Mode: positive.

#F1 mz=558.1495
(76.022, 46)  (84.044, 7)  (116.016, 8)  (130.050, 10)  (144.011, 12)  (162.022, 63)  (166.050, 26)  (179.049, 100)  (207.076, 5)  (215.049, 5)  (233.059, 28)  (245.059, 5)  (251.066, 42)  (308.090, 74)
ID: Best ion formula, uncertain: C21H28N5O11S+. Estimated probability 0.56. Eluted at 46 s.
Peaks:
- 76.022 C2H6NS+
- 84.044 C4H6NO+
- 116.016 C4H6NOS+
- 130.050 C5H8NO3+
- 144.011 C5H6NO2S+
- 162.022 C5H8NO3S+
- 166.050 C8H8NO3+
- 207.076 C10H11N2O3+
- 251.066 C11H11N2O5+

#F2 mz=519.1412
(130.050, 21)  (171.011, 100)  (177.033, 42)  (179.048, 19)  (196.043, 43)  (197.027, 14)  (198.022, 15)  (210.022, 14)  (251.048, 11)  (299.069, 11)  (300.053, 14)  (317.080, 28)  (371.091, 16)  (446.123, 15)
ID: C19H27N4O11S+; most likely C19H26N4O11S as [M+H]+. No structure assigned. Estimated probability 0.81. Eluted at 30 s.
Peaks:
- 130.050 C5H8NO3+
- 171.011 C7H7O3S+
- 196.043 C9H10NO2S+
- 197.027 C9H9O3S+
- 198.022 C8H8NO3S+
- 210.022 C9H8NO3S+
- 299.069 C12H15N2O5S+
- 300.053 C12H14NO6S+
- 317.080 C12H17N2O6S+
- 371.091 C15H19N2O7S+
- 446.123 C17H24N3O9S+

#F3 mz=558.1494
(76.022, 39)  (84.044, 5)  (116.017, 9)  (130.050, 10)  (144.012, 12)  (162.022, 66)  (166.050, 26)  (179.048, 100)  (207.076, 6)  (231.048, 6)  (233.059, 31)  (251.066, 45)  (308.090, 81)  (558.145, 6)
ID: Best ion formula, uncertain: C21H28N5O11S+. Estimated probability 0.56. Eluted at 51 s.
Peaks:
- 76.022 C2H6NS+
- 84.044 C4H6NO+
- 116.017 C4H6NOS+
- 130.050 C5H8NO3+
- 144.012 C5H6NO2S+
- 162.022 C5H8NO3S+
- 166.050 C8H8NO3+
- 207.076 C10H11N2O3+
- 231.048 C13H11O2S+
- 251.066 C11H11N2O5+
- 558.145 C21H28N5O11S+ precursor

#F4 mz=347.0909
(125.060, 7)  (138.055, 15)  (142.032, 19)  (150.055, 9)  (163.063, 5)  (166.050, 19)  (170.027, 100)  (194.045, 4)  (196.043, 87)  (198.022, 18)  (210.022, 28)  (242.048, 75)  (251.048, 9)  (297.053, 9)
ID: C13H19N2O7S+; most likely C13H18N2O7S as [M+H]+. No structure assigned. Estimated probability 0.86. Eluted at 37 s.
Peaks:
- 125.060 C7H9O2+
- 138.055 C7H8NO2+
- 142.032 C6H8NOS+
- 150.055 C8H8NO2+
- 166.050 C8H8NO3+
- 170.027 C7H8NO2S+
- 194.045 C9H8NO4+
- 196.043 C9H10NO2S+
- 198.022 C8H8NO3S+
- 210.022 C9H8NO3S+
- 242.048 C10H12NO4S+
- 251.048 C11H11N2O3S+
- 297.053 C12H13N2O5S+

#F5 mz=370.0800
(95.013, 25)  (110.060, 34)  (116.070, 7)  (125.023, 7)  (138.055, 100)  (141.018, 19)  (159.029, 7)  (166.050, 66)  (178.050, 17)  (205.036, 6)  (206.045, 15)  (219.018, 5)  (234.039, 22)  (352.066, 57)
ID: Small ions: 116.070 C5H10NO2+, 95.013 C5H3O2+. No formula scored well. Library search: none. Eluted at 52 s.

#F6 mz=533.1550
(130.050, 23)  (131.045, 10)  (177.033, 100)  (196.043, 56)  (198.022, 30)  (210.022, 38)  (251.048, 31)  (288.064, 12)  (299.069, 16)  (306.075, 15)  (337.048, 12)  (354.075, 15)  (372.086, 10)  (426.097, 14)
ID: C20H29N4O11S+; most likely C20H28N4O11S as [M+H]+. No structure assigned. Likely class: Carboxylic acids and derivatives. Estimated probability 0.81. Eluted at 62 s.
Peaks:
- 130.050 C5H8NO3+
- 131.045 C4H7N2O3+
- 196.043 C9H10NO2S+
- 198.022 C8H8NO3S+
- 210.022 C9H8NO3S+
- 299.069 C12H15N2O5S+
- 337.048 C14H13N2O6S+
- 354.075 C14H16N3O6S+
- 372.086 C14H18N3O7S+
- 426.097 C17H20N3O8S+

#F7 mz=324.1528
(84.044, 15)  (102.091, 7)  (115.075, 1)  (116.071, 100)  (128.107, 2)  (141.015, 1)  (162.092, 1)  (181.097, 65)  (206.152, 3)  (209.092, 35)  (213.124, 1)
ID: C15H22N3O5+; most likely C15H21N3O5 as [M+H]+. No structure assigned. Estimated probability 0.86. Eluted at 56 s.
Peaks:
- 84.044 C4H6NO+
- 102.091 C5H12NO+
- 116.071 C5H10NO2+
- 181.097 C9H13N2O2+
- 209.092 C10H13N2O3+
Candidates, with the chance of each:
- O=C1CCC(C(=O)N2CCCC2C(=O)N2CCCC2C(=O)O)N1 as [M+H]+ (in silico), p=0.16
- Glu-Pro-Pro, NC(CCC(=O)O)C(=O)N1CCCC1C(=O)N1CCCC1C(=O)O as [M+H-H2O]+, p=0.04
- something else, p=0.80

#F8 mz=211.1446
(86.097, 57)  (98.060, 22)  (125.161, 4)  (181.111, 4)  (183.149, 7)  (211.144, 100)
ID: C11H19N2O2+; most likely C11H18N2O2 as [M+H]+. No structure assigned. Likely class: Carboxylic acids and derivatives. Estimated probability 0.84. Eluted at 4 s.
Peaks:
- 86.097 C5H12N+
- 98.060 C5H8NO+
- 183.149 C10H19N2O+
- 211.144 C11H19N2O2+ precursor
Candidates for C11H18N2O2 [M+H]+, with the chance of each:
- Cyclo(proline-leucine), CC(C)CC1NC(=O)C2CCCN2C1=O, p=0.36
- something else, p=0.64

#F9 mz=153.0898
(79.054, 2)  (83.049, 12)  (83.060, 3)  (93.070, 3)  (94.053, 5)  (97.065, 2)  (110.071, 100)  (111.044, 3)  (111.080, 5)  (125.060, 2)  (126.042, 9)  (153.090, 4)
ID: C9H13O2+; most likely C9H12O2 as [M+H]+. No structure assigned. Eluted at 11 s.

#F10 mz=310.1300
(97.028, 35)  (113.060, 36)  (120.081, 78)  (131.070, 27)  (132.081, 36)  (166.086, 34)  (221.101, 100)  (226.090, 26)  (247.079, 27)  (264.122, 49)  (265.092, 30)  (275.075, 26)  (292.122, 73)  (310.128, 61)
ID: Small ions: 132.081 C9H10N+, 120.081 C8H10N+, 113.060 C6H9O2+. Often a marker: 120.081 (phenylalanine immonium); isomers are possible. No formula scored well. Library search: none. Eluted at 40 s.

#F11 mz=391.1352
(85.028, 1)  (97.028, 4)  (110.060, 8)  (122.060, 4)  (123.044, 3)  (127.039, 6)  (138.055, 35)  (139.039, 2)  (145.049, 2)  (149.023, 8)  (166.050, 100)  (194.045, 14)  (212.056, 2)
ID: [M+NH4]+ of C15H19NO10; a weak lead is DIMBOA + O-Hex, COc1ccc2c(c1)OC(OC1OC(CO)C(O)C(O)C1O)C(=O)N2O or something close to it. Estimated probability 0.64. Eluted at 39 s.
Peaks:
- 110.060 C6H8NO+
- 127.039 C6H7O3+
- 138.055 C7H8NO2+
- 149.023 C8H5O3+
- 166.050 C8H8NO3+
- 194.045 C9H8NO4+
Candidates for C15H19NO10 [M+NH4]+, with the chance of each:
- DIMBOA + O-Hex, COc1ccc2c(c1)OC(OC1OC(CO)C(O)C(O)C1O)C(=O)N2O, p=0.64
- COc1ccc2c(c1)OC(O)C(=O)N2OC1OC(CO)C(O)C(O)C1O, p=0.04
- something else, p=0.32

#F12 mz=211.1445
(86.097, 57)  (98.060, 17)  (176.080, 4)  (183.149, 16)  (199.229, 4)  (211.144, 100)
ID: C11H19N2O2+; most likely C11H18N2O2 as [M+H]+. No structure assigned. Likely class: Carboxylic acids and derivatives. Estimated probability 0.81. Eluted at 15 s.
Peaks:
- 86.097 C5H12N+
- 98.060 C5H8NO+
- 183.149 C10H19N2O+
- 211.144 C11H19N2O2+ precursor
Candidates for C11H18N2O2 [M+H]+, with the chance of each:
- Cyclo(proline-leucine), CC(C)CC1NC(=O)C2CCCN2C1=O, p=0.36
- something else, p=0.64

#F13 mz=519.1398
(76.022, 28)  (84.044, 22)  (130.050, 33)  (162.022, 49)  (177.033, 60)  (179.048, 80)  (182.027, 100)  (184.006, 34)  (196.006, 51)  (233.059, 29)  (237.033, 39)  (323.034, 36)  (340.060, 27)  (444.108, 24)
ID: C19H27N4O11S+; most likely C19H26N4O11S as [M+H]+. No structure assigned. A better scan would help confirm this. Estimated probability 0.75. Eluted at 42 s.
Peaks:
- 76.022 C2H6NS+
- 84.044 C4H6NO+
- 130.050 C5H8NO3+
- 162.022 C5H8NO3S+
- 182.027 C8H8NO2S+
- 184.006 C7H6NO3S+
- 196.006 C8H6NO3S+
- 323.034 C13H11N2O6S+
- 444.108 C17H22N3O9S+

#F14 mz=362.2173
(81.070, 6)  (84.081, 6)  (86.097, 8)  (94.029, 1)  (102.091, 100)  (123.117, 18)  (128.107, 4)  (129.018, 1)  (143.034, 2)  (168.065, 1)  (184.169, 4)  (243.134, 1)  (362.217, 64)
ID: Ranked ion formulas (unconfirmed): C17H32NO7+ (97% of fragment height). Under C17H32NO7+: assigned ions: 184.169 C11H22NO+, 123.117 C9H15+, 81.070 C6H9+. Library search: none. Eluted at 50 s.

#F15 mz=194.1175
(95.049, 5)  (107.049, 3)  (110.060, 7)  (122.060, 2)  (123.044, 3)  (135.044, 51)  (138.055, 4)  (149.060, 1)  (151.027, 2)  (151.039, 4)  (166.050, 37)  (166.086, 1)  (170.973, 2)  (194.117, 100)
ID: [M+H]+ of C11H15NO2, probably 2-phenyl-2-(propylamino)acetic acid, CCCNC(C(=O)O)c1ccccc1. Estimated probability 0.77. Eluted at 48 s.
Peaks:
- 95.049 C6H7O+
- 107.049 C7H7O+
- 110.060 C6H8NO+
- 122.060 C7H8NO+
- 123.044 C7H7O2+
- 135.044 C8H7O2+ (piece *C(C(=O)O)c1ccccc1)
- 138.055 C7H8NO2+
- 194.117 C11H16NO2+ precursor
Candidates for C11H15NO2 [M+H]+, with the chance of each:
- 2-phenyl-2-(propylamino)acetic acid, CCCNC(C(=O)O)c1ccccc1, p=0.77
- something else, p=0.23

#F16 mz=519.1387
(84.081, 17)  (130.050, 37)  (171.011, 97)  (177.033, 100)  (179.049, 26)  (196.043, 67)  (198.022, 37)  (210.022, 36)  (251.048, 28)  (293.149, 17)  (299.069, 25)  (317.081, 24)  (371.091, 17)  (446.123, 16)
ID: C19H27N4O11S+; most likely C19H26N4O11S as [M+H]+. No structure assigned. Estimated probability 0.81. Eluted at 37 s.
Peaks:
- 84.081 C5H10N+
- 130.050 C5H8NO3+
- 171.011 C7H7O3S+
- 196.043 C9H10NO2S+
- 198.022 C8H8NO3S+
- 210.022 C9H8NO3S+
- 293.149 C15H21N2O4+
- 299.069 C12H15N2O5S+
- 317.081 C12H17N2O6S+
- 371.091 C15H19N2O7S+
- 446.123 C17H24N3O9S+

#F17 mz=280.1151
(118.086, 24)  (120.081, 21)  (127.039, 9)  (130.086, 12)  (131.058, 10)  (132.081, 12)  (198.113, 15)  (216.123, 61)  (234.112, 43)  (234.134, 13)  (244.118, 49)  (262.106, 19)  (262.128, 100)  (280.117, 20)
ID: Small ions: 127.039 C6H7O3+, 120.081 C8H10N+, 118.086 C5H12NO2+. Often a marker: 120.081 (phenylalanine immonium); isomers are possible. No formula scored well. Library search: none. Eluted at 41 s.

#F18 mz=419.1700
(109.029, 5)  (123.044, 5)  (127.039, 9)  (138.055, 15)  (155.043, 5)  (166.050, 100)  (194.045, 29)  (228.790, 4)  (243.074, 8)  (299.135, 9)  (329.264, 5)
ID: Small ions: 127.039 C6H7O3+, 109.029 C6H5O2+. No formula scored well. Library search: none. Eluted at 51 s.

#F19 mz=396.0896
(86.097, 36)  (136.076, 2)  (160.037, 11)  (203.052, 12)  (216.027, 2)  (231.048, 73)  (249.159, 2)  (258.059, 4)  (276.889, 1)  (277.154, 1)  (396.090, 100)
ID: Likely DIMBOA + O-Hex, COc1ccc2c(c1)OC(OC1OC(CO)C(O)C(O)C1O)C(=O)N2O or a close isomer (C15H19NO10, [M+Na]+). A better scan would help confirm this. Estimated probability 0.80. Eluted at 55 s.
Peaks:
- 86.097 C5H12N+
- 160.037 C7H7NNaO2+
- 203.052 C6H12NaO6+
- 231.048 C7H12NaO7+
- 258.059 C8H13NNaO7+
- 396.090 C15H19NNaO10+ precursor
Candidates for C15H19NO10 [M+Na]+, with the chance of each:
- DIMBOA + O-Hex, COc1ccc2c(c1)OC(OC1OC(CO)C(O)C(O)C1O)C(=O)N2O, p=0.80
- something else, p=0.20

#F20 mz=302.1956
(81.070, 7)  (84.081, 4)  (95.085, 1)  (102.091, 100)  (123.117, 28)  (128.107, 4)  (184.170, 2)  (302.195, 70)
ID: Tentatively CC1(C)CC(OC(=O)CCC(=O)O)CC(C)(C)N1CCO (C15H27NO5, [M+H]+). Estimated probability 0.66. Eluted at 55 s.
Peaks:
- 81.070 C6H9+
- 102.091 C5H12NO+
- 123.117 C9H15+
- 302.195 C15H28NO5+ precursor
Candidates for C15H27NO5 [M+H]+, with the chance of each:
- CC1(C)CC(OC(=O)CCC(=O)O)CC(C)(C)N1CCO, p=0.66
- CC1(C)CC(O)CC(C)(C)N1CCOC(=O)CCC(=O)O, p=0.05
- CCON1C(C)(C)CC(OC(=O)CCC(=O)O)CC1(C)C, p=0.04
- CC(O)N1C(C)(C)CC(OC(=O)CCC(=O)O)CC1(C)C, p=0.03
- something else, p=0.22

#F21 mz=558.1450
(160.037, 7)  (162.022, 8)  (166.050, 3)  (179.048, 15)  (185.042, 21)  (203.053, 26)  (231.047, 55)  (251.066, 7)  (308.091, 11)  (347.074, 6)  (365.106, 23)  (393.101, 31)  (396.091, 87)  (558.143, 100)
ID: C21H29NNaO15+; most likely C21H29NO15 as [M+Na]+. No structure assigned. Estimated probability 0.75. Eluted at 58 s.
Peaks:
- 160.037 C7H7NNaO2+
- 179.048 C13H7O+
- 185.042 C6H10NaO5+
- 203.053 C6H12NaO6+
- 231.047 C7H12NaO7+
- 308.091 C18H14NO4+
- 347.074 C15H16NaO8+
- 396.091 C15H19NNaO10+
- 558.143 C21H29NNaO15+ precursor

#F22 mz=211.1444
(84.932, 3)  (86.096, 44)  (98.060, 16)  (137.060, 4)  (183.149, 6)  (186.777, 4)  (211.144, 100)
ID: [M+H]+ of C11H18N2O2; a weak lead is Cyclo(proline-leucine), CC(C)CC1NC(=O)C2CCCN2C1=O or something close to it. Likely class: Carboxylic acids and derivatives. Estimated probability 0.51. Eluted at 9 s.
Peaks:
- 86.096 C5H12N+
- 98.060 C5H8NO+
- 137.060 C8H9O2+
- 183.149 C10H19N2O+
- 211.144 C11H19N2O2+ precursor
Candidates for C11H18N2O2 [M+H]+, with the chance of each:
- Cyclo(proline-leucine), CC(C)CC1NC(=O)C2CCCN2C1=O, p=0.42
- something else, p=0.58

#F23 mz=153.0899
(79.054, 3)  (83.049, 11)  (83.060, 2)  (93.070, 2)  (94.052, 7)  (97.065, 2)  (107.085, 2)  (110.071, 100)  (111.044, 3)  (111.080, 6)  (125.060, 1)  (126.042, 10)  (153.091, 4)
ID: C9H13O2+; most likely C9H12O2 as [M+H]+. No structure assigned. Eluted at 16 s.

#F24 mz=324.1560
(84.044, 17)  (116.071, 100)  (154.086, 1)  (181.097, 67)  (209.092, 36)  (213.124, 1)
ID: C15H22N3O5+; most likely C15H21N3O5 as [M+H]+. No structure assigned. Estimated probability 0.86. Eluted at 52 s.
Peaks:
- 84.044 C4H6NO+
- 116.071 C5H10NO2+
- 181.097 C9H13N2O2+
- 209.092 C10H13N2O3+
Candidates, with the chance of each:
- O=C1CCC(C(=O)N2CCCC2C(=O)N2CCCC2C(=O)O)N1 as [M+H]+ (in silico), p=0.16
- Glu-Pro-Pro, NC(CCC(=O)O)C(=O)N1CCCC1C(=O)N1CCCC1C(=O)O as [M+H-H2O]+, p=0.04
- something else, p=0.80

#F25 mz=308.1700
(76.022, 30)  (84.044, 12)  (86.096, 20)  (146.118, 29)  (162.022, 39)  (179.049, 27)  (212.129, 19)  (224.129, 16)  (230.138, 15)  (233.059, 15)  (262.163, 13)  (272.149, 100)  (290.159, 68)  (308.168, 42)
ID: C13H26NO7+; most likely C13H25NO7 as [M+H]+. No structure assigned. Likely class: Carboxylic acids and derivatives. Estimated probability 0.88. Eluted at 64 s.
Peaks:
- 84.044 C4H6NO+
- 86.096 C5H12N+
- 146.118 C7H16NO2+
- 212.129 C11H18NO3+
- 224.129 C12H18NO3+
- 230.138 C11H20NO4+
- 272.149 C13H22NO5+
- 290.159 C13H24NO6+
- 308.168 C13H26NO7+ precursor

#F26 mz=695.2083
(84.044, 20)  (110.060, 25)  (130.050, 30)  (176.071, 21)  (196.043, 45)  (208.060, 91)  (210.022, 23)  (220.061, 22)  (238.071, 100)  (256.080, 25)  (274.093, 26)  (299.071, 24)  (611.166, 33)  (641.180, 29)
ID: Small ions: 130.050 C5H8NO3+, 84.044 C4H6NO+. Often a marker: 84.044 (glutamate or glutamine fragment); isomers are possible. No formula scored well. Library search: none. Eluted at 65 s.

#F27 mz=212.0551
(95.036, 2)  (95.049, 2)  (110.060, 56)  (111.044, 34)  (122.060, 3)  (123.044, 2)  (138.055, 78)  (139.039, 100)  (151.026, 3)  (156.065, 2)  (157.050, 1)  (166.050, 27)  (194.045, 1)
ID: [M+H]+ of C9H9NO5, probably DIMBOA, COc1ccc2c(c1)OC(O)C(=O)N2O. Estimated probability 0.74. Eluted at 44 s.
Peaks:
- 110.060 C6H8NO+
- 111.044 C6H7O2+
- 138.055 C7H8NO2+
- 139.039 C7H7O3+
- 166.050 C8H8NO3+
Candidates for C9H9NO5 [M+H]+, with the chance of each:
- DIMBOA, COc1ccc2c(c1)OC(O)C(=O)N2O, p=0.74
- 2,5-dihydroxy-7-methoxy-4H-1,4-benzoxazin-3-one, COc1cc(O)c2c(c1)OC(O)C(=O)N2, p=0.03
- something else, p=0.23

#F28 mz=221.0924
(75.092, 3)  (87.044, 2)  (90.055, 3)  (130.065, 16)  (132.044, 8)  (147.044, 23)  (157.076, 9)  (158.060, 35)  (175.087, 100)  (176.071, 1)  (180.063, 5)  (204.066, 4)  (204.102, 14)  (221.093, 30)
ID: Tentatively Oxindolylalanine, NC(CC1C(=O)Nc2ccccc21)C(=O)O (C11H12N2O3, [M+H]+). Estimated probability 0.62. Eluted at 41 s.
Peaks:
- 130.065 C9H8N+
- 132.044 C8H6NO+
- 147.044 C9H7O2+
- 157.076 C10H9N2+
- 158.060 C10H8NO+
- 175.087 C10H11N2O+
- 221.093 C11H13N2O3+ precursor
Candidates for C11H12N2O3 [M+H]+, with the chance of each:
- Oxindolylalanine, NC(CC1C(=O)Nc2ccccc21)C(=O)O, p=0.62
- O=C(O)C1CC2c3ccccc3NOC2N1, p=0.04
- 2-(3-amino-2-oxo-3,4-dihydro-1H-quinolin-4-yl)acetic acid, NC1C(=O)Nc2ccccc2C1CC(=O)O, p=0.04
- O=C(O)C1CC2(O)c3ccccc3NC2N1, p=0.03
- something else, p=0.27

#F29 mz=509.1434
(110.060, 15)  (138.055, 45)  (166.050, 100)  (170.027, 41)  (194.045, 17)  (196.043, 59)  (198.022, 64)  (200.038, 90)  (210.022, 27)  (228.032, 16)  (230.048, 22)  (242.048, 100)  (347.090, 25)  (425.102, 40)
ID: Precursor loses C6H10O5 to 347.090. Ranked ion formulas (unconfirmed): C19H29N2O12S+ (100% of fragment height). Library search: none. Eluted at 40 s.

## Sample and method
Source: Zea mays
Acquired on: Q-Exactive
Preparation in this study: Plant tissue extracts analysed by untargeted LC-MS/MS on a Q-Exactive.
Sample: time: time point T4; material: root; treatment: uninoculated control
Data set: Corn Time Laps II
Repository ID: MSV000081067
